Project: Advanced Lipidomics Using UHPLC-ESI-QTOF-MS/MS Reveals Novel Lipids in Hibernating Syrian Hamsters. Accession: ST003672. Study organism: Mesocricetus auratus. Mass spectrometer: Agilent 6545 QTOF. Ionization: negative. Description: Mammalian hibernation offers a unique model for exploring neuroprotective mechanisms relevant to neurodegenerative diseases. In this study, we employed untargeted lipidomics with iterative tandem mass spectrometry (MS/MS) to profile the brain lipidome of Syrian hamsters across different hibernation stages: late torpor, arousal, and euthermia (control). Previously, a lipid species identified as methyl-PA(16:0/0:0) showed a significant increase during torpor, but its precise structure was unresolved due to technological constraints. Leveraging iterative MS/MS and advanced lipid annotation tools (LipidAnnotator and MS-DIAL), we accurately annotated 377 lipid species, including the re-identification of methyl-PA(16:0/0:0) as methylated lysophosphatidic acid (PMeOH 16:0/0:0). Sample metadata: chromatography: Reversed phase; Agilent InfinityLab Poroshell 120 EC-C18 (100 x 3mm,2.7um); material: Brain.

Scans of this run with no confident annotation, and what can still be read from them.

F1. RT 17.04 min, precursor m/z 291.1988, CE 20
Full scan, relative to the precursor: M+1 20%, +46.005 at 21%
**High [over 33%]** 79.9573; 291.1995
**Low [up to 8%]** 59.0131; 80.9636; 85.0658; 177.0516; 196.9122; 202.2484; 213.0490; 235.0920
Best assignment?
By mass alone: 59.0131 C2H3O2-. Ranked ion formulas (unconfirmed): C15H31O3S-, score 0.20.

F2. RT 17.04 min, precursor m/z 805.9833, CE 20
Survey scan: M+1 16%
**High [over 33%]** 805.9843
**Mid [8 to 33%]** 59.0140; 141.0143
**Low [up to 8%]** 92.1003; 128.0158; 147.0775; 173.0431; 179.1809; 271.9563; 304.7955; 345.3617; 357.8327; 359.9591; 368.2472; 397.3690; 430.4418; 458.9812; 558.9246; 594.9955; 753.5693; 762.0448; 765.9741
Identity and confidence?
By mass alone: 147.0775 C5H11N2O3-, 59.0140 C2H3O2-.

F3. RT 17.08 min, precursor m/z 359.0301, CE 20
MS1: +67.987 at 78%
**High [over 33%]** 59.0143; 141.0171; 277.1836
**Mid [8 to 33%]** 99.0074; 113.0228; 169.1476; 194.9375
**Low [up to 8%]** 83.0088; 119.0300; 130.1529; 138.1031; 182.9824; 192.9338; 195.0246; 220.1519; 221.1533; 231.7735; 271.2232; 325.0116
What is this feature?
By mass alone: 138.1031 C7H12N3-, 59.0143 C2H3O2-.

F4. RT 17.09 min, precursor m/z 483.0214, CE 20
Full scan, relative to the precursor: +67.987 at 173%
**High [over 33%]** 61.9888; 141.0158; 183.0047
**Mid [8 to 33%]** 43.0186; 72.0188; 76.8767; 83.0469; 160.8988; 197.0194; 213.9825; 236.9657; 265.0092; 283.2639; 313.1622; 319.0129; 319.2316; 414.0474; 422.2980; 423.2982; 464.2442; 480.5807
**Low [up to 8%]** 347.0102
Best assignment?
By mass alone: 43.0186 C2H3O-.

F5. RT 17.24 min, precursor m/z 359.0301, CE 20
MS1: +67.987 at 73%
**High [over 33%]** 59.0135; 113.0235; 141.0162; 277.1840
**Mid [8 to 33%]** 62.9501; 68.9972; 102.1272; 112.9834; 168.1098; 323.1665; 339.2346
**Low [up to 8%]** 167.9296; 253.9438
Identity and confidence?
By mass alone: 113.0235 C5H5O3-, 59.0135 C2H3O2-.

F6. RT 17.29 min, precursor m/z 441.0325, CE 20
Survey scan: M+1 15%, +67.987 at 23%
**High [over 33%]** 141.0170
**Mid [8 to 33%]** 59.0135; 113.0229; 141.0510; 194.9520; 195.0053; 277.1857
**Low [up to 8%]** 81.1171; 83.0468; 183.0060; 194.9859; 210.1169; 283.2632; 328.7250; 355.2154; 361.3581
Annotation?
Reads as magnesium adduct ion (MgC16H16NO10Cl-).

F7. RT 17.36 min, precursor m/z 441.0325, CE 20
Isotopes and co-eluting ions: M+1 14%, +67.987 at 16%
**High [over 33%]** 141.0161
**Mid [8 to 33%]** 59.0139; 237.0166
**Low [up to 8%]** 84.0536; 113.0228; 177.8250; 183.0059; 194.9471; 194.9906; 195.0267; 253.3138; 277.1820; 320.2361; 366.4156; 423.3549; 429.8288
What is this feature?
Reads as magnesium adduct ion (MgC16H16NO10Cl-).

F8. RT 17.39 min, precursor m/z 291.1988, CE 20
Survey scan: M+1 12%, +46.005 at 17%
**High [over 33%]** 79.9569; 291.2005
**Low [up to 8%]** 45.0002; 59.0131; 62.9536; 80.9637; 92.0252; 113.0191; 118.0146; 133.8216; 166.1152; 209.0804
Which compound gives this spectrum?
By mass alone: 59.0131 C2H3O2-.

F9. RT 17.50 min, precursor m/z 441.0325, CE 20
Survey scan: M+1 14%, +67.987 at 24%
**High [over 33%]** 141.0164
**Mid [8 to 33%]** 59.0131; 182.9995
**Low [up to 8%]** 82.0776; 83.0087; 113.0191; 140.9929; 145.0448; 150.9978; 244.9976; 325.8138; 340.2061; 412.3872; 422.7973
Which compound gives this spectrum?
Reads as magnesium adduct ion (MgC16H16NO10Cl-).

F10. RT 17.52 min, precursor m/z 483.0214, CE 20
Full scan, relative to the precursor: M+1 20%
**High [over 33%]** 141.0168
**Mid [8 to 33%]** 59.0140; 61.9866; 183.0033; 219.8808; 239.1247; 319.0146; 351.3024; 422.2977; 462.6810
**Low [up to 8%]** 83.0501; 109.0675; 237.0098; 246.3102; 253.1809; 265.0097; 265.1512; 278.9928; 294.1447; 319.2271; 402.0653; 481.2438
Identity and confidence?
By mass alone: 83.0501 C5H7O-, 59.0140 C2H3O2-.

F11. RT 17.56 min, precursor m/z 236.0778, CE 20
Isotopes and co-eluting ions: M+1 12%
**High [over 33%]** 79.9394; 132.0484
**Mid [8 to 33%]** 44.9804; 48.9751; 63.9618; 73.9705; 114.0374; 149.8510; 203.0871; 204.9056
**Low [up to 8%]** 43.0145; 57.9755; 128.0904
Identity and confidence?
Ranked ion formulas (unconfirmed): C9H18NO2S2-, score 0.39.

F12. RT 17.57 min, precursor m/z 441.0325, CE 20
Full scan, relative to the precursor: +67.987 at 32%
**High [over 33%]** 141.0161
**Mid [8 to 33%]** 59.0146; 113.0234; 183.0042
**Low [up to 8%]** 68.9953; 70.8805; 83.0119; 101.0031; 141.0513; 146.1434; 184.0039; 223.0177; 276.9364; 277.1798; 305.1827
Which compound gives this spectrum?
Reads as magnesium adduct ion (MgC16H16NO10Cl-).

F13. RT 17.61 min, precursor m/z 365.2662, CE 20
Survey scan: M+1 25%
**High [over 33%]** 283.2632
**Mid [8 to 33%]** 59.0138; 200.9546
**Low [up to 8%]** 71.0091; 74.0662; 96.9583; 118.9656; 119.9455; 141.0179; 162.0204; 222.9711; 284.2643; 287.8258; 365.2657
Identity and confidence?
By mass alone: 59.0138 C2H3O2-.

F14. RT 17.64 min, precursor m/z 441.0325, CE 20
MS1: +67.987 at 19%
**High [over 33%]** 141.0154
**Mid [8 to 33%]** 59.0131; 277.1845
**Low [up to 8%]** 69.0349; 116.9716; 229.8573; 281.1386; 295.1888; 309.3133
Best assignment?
Reads as magnesium adduct ion (MgC16H16NO10Cl-).

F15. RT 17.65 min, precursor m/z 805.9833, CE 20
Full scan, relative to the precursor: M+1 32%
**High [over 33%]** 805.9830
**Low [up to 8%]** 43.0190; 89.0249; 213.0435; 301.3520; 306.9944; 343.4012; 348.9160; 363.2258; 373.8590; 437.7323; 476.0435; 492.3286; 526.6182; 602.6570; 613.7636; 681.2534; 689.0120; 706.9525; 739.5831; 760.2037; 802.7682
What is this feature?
By mass alone: 89.0249 C3H5O3-, 43.0190 C2H3O-.

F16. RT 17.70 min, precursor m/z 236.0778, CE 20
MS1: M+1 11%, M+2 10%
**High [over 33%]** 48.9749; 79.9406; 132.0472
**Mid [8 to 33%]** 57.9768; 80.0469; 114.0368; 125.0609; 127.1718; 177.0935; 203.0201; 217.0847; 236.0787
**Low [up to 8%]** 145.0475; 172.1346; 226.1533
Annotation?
Not annotated.

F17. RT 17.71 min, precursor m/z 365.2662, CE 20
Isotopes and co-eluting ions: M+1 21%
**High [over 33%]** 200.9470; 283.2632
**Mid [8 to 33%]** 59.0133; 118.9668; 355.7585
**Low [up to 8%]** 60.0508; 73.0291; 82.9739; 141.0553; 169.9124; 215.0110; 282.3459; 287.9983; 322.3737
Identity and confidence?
By mass alone: 141.0553 C7H9O3-, 73.0291 C3H5O2-, 59.0133 C2H3O2-.

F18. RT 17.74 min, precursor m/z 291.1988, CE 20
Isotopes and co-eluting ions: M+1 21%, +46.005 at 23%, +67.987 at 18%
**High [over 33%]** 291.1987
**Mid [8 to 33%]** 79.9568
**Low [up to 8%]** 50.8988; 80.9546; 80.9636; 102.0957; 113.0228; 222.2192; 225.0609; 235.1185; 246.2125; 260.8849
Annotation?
Ion formula probably C15H31O3S-. This spectrum alone may not be enough to confirm it.

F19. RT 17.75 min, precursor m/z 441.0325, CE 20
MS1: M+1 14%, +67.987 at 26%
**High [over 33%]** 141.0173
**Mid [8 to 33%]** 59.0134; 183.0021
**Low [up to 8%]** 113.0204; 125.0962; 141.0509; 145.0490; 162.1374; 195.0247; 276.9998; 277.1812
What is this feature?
Reads as magnesium adduct ion (MgC16H16NO10Cl-).

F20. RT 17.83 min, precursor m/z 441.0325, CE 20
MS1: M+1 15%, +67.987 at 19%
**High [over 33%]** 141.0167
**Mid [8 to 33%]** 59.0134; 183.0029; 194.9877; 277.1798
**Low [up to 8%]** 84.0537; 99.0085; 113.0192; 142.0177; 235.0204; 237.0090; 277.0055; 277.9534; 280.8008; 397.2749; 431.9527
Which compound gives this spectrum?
Reads as magnesium adduct ion (MgC16H16NO10Cl-).

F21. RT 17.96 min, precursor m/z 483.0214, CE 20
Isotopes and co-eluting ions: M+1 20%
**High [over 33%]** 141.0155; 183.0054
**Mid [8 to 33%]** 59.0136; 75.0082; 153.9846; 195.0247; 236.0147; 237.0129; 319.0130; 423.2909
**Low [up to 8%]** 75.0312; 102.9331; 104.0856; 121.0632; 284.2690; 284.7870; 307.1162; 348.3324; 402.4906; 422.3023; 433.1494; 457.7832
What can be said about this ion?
By mass alone: 75.0082 C2H3O3-, 59.0136 C2H3O2-.

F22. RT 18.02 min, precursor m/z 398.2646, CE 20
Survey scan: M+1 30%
**High [over 33%]** 59.0138 [C2H3O2-]; 338.2437 [C18H32N3O3- (loss of C2H4O2)]
**Mid [8 to 33%]** 83.0506 [C5H7O-]; 320.2370; 323.1637; 339.2412 [C19H33NO4-•]
**Low [up to 8%]** 146.0384; 150.1573; 210.1376; 211.0595; 247.0800; 319.2678; 354.2799; 372.4337
Best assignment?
Ion formula probably C20H36N3O5-.
